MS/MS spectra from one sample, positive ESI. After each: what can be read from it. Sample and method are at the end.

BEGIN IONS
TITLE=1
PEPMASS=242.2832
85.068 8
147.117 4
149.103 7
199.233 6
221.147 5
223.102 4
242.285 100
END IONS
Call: Ion formula probably C16H36N+. This scan alone may not settle the call. Retention 7.4 min.

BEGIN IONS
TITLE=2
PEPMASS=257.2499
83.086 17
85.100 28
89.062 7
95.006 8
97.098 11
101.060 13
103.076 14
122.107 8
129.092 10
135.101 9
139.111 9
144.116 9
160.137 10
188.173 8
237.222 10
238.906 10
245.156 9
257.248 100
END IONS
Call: The ion is C16H33O2+. This scan alone may not settle the call. Retention 7.5 min.

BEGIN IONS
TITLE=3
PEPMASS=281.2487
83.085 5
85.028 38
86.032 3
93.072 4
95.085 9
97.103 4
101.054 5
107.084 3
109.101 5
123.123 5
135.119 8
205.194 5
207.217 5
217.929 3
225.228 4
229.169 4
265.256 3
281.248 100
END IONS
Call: Ion formula probably C18H33O2+. Estimated probability 0.87. Retention 7.5 min.
Fragment ions: 83.085: C6H11+ (loss of C12H22O2) | 85.028: C4H5O2+ (loss of C14H28) | 95.085: C7H11+ (loss of C11H22O2) | 109.101: C8H13+ (loss of C10H20O2) | 205.194: C15H25+ (loss of C3H8O2) | 281.248: precursor

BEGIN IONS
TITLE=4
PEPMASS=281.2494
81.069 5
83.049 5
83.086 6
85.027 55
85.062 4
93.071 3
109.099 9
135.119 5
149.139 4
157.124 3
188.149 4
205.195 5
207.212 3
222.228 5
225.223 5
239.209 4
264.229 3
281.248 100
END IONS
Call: The ion is C18H33O2+. This scan alone may not settle the call. Retention 7.5 min.

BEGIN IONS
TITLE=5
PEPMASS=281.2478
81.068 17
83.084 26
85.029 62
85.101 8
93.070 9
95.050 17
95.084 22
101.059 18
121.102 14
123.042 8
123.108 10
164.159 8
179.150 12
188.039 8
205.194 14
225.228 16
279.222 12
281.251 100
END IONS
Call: Small ions: 121.102 C9H13+, 95.050 C6H7O+, 93.070 C7H9+, 85.101 C6H13+, 85.029 C4H5O2+. Retention 7.6 min.

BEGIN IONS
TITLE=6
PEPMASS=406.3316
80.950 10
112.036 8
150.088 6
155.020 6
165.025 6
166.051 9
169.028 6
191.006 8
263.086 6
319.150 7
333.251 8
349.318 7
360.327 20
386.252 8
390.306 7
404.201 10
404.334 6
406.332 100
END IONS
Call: Ion formula probably C25H44NO3+. Retention 7.6 min.

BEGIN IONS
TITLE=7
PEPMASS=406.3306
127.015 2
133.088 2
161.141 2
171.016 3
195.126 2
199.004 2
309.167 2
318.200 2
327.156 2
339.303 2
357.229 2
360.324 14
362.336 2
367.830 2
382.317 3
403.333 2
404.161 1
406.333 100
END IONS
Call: Ion formula probably C25H44NO3+. This scan alone may not settle the call. Retention 7.6 min.

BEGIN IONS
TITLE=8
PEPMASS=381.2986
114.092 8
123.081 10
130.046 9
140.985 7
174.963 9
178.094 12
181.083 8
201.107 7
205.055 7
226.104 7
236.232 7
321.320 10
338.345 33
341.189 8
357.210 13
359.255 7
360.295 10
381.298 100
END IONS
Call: Small ions: 123.081 C8H11O+. Retention 7.6 min.

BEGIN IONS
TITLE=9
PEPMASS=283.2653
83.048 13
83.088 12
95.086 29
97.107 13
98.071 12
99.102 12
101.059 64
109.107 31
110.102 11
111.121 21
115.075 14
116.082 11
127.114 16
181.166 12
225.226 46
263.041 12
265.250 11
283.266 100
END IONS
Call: Small ions: 95.086 C7H11+. Retention 7.6 min.

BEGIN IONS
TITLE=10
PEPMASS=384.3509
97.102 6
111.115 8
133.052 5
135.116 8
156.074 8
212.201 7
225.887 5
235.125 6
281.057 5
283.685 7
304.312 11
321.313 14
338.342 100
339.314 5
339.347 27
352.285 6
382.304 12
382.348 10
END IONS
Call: The ion is C23H46NO3+. This scan alone may not settle the call. Estimated probability 0.95. Retention 7.6 min.
Fragment ions: 97.102: C7H13+ | 135.116: C10H15+ | 212.201: C13H26NO+ (loss of C10H20O2) | 321.313: C22H41O+ (loss of CH5NO2) | 338.342: C22H44NO+ (loss of CH2O2)

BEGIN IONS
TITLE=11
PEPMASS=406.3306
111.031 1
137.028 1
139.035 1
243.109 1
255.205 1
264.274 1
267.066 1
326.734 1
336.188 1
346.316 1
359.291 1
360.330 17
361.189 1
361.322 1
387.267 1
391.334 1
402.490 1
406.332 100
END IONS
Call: Ion formula probably C25H44NO3+. Retention 7.6 min.

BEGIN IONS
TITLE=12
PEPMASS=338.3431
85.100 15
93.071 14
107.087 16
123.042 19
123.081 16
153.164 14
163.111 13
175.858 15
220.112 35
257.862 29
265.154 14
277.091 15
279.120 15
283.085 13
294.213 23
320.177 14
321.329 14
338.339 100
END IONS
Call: Ion formula probably C22H44NO+. This scan alone may not settle the call. Retention 7.6 min.

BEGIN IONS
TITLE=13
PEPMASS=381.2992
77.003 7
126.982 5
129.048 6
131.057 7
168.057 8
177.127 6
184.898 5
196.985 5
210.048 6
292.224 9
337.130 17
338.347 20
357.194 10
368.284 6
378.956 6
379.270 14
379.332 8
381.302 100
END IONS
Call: Ion formula probably C23H41O4+. This scan alone may not settle the call. Retention 7.6 min.

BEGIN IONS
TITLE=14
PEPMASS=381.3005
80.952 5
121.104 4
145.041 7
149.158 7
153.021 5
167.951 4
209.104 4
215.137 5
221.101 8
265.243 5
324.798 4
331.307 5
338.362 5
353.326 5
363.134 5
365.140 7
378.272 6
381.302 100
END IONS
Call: Ion formula probably C23H41O4+. This scan alone may not settle the call. Retention 7.6 min.

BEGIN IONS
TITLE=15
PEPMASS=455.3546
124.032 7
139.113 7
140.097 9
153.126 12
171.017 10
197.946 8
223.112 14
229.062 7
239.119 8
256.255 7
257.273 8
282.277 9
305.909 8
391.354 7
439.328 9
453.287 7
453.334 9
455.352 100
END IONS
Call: Ion formula probably C30H47O3+. This scan alone may not settle the call. Retention 7.7 min.

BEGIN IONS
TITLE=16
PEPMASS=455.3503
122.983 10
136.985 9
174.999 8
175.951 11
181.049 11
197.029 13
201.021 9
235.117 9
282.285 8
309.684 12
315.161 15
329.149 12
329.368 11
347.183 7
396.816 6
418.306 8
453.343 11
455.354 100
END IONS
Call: Ion formula probably C30H47O3+. This scan alone may not settle the call. Retention 7.7 min.

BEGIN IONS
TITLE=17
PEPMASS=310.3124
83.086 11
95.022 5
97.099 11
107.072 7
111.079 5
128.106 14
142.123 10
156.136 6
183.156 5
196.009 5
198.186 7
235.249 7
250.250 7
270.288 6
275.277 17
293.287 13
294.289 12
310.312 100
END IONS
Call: Ion formula probably C20H40NO+. Retention 7.7 min.

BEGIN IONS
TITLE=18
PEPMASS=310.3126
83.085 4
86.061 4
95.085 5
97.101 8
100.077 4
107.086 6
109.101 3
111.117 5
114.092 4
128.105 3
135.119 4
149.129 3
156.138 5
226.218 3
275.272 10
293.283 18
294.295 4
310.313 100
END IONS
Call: Tentatively the lipid FA 20:1 amide (C20H39NO, [M+H]+). Estimated probability 0.58. Retention 7.7 min.
Fragment ions: 83.085: C6H11+ | 86.061: C4H8NO+ | 95.085: C7H11+ | 97.101: C7H13+ | 100.077: C5H10NO+ | 107.086: C8H11+ | 109.101: C8H13+ | 111.117: C8H15+ (loss of C12H25NO) | 114.092: C6H12NO+ (loss of C14H28) | 156.138: C9H18NO+ (loss of C11H22) | 226.218: C14H28NO+ (loss of C6H12) | 275.272: C20H35+ (loss of H2O + NH3) | 293.283: C20H37O+ (loss of NH3) | 310.313: precursor

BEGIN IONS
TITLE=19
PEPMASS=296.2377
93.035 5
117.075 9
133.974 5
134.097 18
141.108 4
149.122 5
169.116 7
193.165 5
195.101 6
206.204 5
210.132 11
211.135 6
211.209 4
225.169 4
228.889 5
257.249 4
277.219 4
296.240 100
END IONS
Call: Ion C21H30N+, likely [M+H]+ of C21H29N; structure open. Retention 7.7 min.

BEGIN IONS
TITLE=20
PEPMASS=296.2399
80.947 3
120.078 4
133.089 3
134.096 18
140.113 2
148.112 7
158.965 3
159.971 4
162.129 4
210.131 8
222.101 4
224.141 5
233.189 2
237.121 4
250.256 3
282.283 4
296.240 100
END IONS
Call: Ion formula probably C21H30N+. This scan alone may not settle the call. Retention 7.7 min.

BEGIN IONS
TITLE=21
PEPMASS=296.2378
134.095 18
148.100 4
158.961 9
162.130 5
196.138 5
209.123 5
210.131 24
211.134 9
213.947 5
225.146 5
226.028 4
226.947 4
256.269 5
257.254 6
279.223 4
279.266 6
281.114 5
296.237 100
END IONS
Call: Ion formula probably C21H30N+. Retention 7.7 min.

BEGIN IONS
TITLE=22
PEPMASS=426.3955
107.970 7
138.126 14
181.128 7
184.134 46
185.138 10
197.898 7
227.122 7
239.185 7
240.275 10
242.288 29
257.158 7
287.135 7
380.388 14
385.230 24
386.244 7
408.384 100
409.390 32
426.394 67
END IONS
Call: Ion C26H52NO3+, likely [M+H]+ of C26H51NO3; structure open. This scan alone may not settle the call. Estimated probability 0.72. Retention 7.8 min.
Fragment ions: 184.134: C10H18NO2+ | 380.388: C25H50NO+ (loss of CH2O2) | 408.384: C26H50NO2+ (loss of H2O) | 426.394: precursor

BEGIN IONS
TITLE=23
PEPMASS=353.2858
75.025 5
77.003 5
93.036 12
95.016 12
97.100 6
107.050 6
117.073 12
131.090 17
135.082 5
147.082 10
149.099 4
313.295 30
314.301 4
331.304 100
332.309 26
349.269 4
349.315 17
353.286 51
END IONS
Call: Small ions: 135.082 C9H11O+, 107.050 C7H7O+, 97.100 C7H13+. Retention 7.8 min.

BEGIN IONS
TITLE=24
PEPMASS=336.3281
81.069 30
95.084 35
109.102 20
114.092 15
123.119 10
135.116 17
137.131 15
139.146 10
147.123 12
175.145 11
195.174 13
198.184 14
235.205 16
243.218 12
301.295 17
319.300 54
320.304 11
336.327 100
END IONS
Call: Tentatively the lipid FA 22:2 amide (C22H41NO, [M+H]+). Retention 7.8 min.

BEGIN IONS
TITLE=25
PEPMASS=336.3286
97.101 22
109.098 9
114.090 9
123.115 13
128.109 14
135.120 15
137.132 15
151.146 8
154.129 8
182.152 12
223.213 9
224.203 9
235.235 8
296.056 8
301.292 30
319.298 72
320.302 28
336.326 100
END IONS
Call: The ion is C22H42NO+. This scan alone may not settle the call. Retention 7.9 min.

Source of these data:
MS platform: impact
Run details: method: C18 reverse phase, ESI positive, Maxis Impact HD; run type: blank
Study: Malawi Legume Study
